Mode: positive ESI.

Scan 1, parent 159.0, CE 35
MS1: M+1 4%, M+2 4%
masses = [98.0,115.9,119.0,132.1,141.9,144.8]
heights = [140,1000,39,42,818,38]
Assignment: Reads as inorganic or metal-containing ion. Estimated probability 0.65. tR 5.9 min.

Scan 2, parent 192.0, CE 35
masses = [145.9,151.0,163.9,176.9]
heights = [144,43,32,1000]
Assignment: Reads as inorganic or metal-containing ion. Estimated probability 0.65. tR 5.5 min.

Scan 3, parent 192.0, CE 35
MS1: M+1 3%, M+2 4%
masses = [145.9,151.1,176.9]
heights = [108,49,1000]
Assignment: Reads as inorganic or metal-containing ion. Estimated probability 0.65. tR 6.1 min.

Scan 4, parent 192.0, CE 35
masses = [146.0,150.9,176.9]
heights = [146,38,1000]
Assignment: Reads as inorganic or metal-containing ion. Estimated probability 0.65. tR 6.6 min.

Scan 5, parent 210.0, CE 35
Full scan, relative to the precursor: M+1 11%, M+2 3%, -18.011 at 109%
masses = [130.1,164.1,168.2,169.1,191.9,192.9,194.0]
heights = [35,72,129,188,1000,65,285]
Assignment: Reads as inorganic or metal-containing ion. A better scan would help confirm this. Estimated probability 0.78. tR 6.1 min.

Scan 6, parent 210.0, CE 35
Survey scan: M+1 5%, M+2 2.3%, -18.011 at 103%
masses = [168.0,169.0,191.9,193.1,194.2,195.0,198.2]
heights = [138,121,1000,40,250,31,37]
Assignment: Reads as inorganic or metal-containing ion. A better scan would help confirm this. Estimated probability 0.78. tR 6.3 min.

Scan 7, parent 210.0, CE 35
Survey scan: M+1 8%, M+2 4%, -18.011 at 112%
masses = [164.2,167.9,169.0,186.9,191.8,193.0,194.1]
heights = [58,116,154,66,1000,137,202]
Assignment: Reads as inorganic or metal-containing ion. A better scan would help confirm this. Estimated probability 0.78. tR 6.5 min.

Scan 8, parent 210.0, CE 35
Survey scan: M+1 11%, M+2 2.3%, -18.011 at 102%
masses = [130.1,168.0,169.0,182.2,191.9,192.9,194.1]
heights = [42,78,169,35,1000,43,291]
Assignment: Reads as inorganic or metal-containing ion. A better scan would help confirm this. Estimated probability 0.78. tR 6.4 min.

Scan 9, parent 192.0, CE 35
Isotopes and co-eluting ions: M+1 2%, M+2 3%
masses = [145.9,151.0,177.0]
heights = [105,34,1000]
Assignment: Reads as inorganic or metal-containing ion. Estimated probability 0.65. tR 6.2 min.

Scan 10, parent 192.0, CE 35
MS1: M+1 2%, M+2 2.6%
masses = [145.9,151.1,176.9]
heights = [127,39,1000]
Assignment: Reads as inorganic or metal-containing ion. Estimated probability 0.65. tR 6.1 min.

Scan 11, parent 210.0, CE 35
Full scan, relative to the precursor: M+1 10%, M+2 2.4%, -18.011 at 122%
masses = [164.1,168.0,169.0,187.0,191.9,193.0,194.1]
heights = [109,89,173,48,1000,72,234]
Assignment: Reads as inorganic or metal-containing ion. A better scan would help confirm this. Estimated probability 0.78. tR 6.6 min.

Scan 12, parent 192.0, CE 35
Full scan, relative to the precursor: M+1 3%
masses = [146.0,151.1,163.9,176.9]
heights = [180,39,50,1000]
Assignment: Reads as inorganic or metal-containing ion. Estimated probability 0.65. tR 5.4 min.

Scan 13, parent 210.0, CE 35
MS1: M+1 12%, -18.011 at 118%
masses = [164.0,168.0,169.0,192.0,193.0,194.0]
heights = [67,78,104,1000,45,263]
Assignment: Reads as inorganic or metal-containing ion. A better scan would help confirm this. Estimated probability 0.78. tR 6.6 min.

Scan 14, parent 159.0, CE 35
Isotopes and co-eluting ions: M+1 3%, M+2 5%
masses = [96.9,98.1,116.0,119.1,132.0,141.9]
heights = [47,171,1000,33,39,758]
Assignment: Reads as inorganic or metal-containing ion. Estimated probability 0.65. tR 5.6 min.

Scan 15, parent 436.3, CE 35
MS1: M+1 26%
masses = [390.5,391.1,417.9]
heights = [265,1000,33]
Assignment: Tentative composition C26H46NO4+. tR 6.6 min.

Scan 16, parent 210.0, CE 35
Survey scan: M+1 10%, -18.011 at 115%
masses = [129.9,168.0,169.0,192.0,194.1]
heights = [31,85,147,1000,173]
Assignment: Reads as inorganic or metal-containing ion. A better scan would help confirm this. Estimated probability 0.78. tR 6.0 min.

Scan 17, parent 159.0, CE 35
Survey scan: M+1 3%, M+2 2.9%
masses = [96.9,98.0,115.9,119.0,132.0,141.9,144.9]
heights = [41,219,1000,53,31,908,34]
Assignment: Reads as inorganic or metal-containing ion. Estimated probability 0.65. tR 5.6 min.

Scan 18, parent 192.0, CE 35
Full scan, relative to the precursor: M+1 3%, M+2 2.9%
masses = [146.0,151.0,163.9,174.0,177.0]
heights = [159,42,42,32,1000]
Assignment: Reads as inorganic or metal-containing ion. Estimated probability 0.65. tR 5.4 min.

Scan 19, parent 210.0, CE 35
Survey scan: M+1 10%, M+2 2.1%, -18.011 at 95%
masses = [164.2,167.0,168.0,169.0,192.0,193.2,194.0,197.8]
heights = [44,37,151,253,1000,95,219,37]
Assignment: Reads as inorganic or metal-containing ion. A better scan would help confirm this. Estimated probability 0.78. tR 6.2 min.

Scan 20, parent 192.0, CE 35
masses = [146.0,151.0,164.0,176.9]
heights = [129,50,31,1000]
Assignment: Reads as inorganic or metal-containing ion. Estimated probability 0.65. tR 5.8 min.

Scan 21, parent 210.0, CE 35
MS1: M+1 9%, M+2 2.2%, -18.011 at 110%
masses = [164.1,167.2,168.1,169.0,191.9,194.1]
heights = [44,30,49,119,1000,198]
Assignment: Reads as inorganic or metal-containing ion. Estimated probability 0.80. tR 6.2 min.

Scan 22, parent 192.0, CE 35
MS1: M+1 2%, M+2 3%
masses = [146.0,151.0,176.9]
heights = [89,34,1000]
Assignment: Reads as inorganic or metal-containing ion. Estimated probability 0.65. tR 6.3 min.

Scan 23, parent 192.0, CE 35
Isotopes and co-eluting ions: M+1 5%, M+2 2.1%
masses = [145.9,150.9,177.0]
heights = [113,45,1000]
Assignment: Reads as inorganic or metal-containing ion. Estimated probability 0.65. tR 6.1 min.

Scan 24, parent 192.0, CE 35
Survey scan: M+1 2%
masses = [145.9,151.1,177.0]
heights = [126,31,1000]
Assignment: Reads as inorganic or metal-containing ion. Estimated probability 0.65. tR 5.7 min.

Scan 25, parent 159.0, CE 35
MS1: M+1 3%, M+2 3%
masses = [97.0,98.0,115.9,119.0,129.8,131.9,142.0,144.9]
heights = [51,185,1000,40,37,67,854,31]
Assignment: Reads as inorganic or metal-containing ion. Estimated probability 0.65. tR 5.4 min.

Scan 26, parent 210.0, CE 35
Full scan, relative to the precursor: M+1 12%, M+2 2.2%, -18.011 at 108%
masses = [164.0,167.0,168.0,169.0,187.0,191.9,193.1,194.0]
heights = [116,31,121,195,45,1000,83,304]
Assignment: Reads as inorganic or metal-containing ion. A better scan would help confirm this. Estimated probability 0.78. tR 6.5 min.

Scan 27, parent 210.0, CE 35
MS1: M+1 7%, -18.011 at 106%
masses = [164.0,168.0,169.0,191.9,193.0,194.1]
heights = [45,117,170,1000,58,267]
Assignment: Reads as inorganic or metal-containing ion. A better scan would help confirm this. Estimated probability 0.78. tR 6.2 min.

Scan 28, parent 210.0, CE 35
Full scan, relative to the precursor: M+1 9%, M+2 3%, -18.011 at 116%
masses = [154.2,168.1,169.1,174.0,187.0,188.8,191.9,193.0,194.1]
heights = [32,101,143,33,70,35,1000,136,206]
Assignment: Reads as inorganic or metal-containing ion. A better scan would help confirm this. Estimated probability 0.78. tR 6.4 min.

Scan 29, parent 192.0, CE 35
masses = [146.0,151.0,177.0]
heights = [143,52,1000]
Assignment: Reads as inorganic or metal-containing ion. Estimated probability 0.65. tR 5.8 min.

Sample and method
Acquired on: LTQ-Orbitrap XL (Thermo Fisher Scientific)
This injection: blank or medium control
Dataset: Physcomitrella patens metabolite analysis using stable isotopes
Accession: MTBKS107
